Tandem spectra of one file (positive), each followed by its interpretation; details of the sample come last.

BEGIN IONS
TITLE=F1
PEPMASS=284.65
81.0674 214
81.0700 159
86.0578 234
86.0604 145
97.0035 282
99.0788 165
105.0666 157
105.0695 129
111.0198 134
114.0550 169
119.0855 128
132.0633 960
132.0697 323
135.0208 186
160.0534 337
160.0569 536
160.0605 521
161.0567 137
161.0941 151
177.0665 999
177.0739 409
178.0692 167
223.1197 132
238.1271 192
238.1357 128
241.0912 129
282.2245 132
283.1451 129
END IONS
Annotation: Small ions: 81.0700 C6H9+. No confident formula. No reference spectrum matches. Eluted at 13.5 min.

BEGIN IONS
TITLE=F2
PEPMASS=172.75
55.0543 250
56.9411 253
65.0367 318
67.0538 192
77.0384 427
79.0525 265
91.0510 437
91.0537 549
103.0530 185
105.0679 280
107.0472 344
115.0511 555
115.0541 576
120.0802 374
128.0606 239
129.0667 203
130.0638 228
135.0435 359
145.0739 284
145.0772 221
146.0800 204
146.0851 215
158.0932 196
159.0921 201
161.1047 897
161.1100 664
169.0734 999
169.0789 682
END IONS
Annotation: No confident formula. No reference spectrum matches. Eluted at 13.6 min.

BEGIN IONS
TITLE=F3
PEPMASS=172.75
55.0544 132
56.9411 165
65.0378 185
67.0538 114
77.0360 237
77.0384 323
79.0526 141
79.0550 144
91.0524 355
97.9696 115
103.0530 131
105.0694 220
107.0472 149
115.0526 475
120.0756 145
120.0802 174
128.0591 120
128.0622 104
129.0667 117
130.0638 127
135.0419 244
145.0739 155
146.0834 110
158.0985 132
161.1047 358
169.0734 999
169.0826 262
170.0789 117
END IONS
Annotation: No confident formula. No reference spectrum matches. Eluted at 13.6 min.

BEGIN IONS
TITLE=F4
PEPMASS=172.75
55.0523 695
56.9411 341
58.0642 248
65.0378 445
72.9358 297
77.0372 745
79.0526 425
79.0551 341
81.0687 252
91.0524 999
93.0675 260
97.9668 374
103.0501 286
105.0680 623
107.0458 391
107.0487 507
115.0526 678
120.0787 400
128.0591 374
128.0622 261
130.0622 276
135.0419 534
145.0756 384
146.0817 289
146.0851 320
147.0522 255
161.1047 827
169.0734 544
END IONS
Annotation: No confident formula. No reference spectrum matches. Eluted at 13.6 min.

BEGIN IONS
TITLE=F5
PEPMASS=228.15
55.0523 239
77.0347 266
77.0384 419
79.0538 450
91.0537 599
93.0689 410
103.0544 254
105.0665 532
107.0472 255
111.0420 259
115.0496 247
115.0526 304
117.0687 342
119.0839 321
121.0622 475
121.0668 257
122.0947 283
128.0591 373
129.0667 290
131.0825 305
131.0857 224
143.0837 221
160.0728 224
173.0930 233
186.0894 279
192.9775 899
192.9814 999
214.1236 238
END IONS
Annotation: Small ions: 103.0544 C8H7+, 77.0384 C6H5+. No confident formula. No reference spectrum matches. Eluted at 13.6 min.

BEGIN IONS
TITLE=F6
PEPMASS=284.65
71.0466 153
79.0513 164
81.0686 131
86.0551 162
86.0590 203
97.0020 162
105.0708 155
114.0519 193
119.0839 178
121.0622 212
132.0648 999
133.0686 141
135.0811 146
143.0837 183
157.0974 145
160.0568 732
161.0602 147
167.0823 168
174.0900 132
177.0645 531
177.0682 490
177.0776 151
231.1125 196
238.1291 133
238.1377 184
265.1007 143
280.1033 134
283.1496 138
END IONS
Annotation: No confident formula. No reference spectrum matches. Eluted at 13.6 min.

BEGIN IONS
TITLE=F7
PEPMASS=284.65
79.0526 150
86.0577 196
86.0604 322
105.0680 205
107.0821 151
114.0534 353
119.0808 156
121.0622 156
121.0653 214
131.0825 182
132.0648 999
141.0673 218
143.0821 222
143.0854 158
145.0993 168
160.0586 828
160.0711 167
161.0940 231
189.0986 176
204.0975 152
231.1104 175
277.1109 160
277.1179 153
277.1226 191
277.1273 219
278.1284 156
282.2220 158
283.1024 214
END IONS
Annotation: No confident formula. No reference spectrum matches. Eluted at 13.6 min.

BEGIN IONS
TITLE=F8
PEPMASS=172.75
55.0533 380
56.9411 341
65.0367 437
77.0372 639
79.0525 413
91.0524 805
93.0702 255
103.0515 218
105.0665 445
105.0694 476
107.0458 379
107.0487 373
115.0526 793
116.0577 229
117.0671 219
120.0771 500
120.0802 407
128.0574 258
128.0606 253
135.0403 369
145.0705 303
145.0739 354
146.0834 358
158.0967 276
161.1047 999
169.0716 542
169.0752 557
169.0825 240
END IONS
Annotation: No confident formula. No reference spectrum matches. Eluted at 13.6 min.

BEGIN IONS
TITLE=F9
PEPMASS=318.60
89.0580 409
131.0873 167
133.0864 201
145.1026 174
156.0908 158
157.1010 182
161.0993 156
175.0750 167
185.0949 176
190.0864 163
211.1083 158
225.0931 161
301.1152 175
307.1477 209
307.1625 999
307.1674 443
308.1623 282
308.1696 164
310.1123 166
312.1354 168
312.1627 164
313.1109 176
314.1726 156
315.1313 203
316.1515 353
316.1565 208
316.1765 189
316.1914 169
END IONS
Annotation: No confident formula. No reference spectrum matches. Eluted at 13.6 min.

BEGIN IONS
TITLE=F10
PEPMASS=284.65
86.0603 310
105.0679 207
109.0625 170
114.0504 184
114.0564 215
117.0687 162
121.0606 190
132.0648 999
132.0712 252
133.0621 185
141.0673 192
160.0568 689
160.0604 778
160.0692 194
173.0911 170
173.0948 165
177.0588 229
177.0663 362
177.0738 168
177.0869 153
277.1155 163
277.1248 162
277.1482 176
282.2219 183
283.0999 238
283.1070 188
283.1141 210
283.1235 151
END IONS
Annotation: No confident formula. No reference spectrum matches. Eluted at 13.6 min.

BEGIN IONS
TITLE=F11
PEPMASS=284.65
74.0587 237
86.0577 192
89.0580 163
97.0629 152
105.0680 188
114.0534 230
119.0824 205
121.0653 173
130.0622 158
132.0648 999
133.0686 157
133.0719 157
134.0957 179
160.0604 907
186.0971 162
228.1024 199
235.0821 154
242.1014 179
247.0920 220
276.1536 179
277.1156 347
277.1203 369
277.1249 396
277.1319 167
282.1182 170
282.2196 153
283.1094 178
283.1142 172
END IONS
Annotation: No confident formula. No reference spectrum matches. Eluted at 13.6 min.

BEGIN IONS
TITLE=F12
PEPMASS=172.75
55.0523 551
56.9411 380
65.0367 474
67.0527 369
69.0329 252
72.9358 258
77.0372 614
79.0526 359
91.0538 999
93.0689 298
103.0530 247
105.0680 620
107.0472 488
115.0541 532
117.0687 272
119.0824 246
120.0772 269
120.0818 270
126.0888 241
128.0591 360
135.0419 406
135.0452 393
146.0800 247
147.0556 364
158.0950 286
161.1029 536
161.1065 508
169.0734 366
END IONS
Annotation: No confident formula. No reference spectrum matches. Eluted at 13.6 min.

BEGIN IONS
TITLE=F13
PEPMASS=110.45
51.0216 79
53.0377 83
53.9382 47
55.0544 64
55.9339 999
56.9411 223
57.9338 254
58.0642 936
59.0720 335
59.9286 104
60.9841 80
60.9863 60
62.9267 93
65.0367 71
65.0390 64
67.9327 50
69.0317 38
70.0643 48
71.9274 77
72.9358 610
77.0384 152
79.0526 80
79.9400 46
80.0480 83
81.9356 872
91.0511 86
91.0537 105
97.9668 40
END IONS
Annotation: No confident formula. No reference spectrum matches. Eluted at 13.6 min.

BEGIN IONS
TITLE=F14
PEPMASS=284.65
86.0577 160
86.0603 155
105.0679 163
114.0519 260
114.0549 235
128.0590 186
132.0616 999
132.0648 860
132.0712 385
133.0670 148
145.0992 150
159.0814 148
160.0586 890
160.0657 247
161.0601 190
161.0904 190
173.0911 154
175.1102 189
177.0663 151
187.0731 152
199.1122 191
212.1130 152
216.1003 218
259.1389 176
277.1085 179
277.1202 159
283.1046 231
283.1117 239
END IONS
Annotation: No confident formula. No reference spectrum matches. Eluted at 13.6 min.

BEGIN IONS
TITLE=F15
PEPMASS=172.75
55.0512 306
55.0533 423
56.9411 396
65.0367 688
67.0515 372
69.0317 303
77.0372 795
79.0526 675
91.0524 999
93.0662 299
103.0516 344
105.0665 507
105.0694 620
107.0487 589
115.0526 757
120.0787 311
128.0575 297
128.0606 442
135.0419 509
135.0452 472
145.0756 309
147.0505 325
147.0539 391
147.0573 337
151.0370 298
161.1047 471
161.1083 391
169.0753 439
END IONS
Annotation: No confident formula. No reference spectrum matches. Eluted at 13.6 min.

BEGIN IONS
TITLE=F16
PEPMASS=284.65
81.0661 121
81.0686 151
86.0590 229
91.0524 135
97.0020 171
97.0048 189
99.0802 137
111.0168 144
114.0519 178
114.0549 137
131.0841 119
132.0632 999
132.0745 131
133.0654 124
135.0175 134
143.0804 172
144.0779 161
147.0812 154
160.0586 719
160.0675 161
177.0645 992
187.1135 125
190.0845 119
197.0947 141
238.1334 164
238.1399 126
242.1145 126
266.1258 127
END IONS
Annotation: No confident formula. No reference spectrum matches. Eluted at 13.5 min.

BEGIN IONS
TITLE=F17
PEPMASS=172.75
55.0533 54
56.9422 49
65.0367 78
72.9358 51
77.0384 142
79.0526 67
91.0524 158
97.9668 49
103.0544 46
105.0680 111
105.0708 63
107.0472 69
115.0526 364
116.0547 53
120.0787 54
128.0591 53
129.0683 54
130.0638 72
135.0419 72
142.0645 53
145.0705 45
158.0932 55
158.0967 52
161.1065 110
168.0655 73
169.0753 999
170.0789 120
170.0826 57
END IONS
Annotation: No confident formula. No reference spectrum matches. Eluted at 13.5 min.

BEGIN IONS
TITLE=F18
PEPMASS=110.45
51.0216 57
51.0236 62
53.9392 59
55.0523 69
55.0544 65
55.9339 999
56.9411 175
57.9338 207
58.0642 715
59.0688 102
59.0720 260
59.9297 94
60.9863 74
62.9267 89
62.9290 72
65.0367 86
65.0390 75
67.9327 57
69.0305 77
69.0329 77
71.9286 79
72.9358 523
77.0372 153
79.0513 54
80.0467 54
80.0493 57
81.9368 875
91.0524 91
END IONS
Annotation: No confident formula. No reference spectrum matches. Eluted at 13.5 min.

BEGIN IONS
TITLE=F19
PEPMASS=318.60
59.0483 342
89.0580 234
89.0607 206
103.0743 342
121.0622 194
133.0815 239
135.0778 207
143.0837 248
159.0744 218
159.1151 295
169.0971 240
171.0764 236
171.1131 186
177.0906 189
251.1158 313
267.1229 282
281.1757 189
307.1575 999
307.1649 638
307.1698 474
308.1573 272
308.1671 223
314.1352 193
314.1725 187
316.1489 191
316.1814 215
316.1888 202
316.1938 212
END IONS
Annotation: No confident formula. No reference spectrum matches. Eluted at 13.6 min.

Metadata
Source given for the study: Water
Run details: method: in-house method, reversed-phase LC-HRMS; material: river water passive sampler extract
MassIVE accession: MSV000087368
